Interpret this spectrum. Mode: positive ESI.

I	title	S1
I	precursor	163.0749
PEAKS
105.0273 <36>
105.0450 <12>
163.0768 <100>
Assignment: Ion formula C10H11O2+; adduct and structure open. This scan alone may not settle the call. RT = 0.9 min

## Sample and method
Organism: Homo sapiens
MS platform: maXis
Study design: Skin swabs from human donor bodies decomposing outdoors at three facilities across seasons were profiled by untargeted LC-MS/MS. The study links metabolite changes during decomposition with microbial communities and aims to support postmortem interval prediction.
Clinical group: deceased
Method: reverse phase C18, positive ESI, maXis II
Material: skin swab
Extract: 80% methanol
Treatment: decomposition of donor body outdoors
Study: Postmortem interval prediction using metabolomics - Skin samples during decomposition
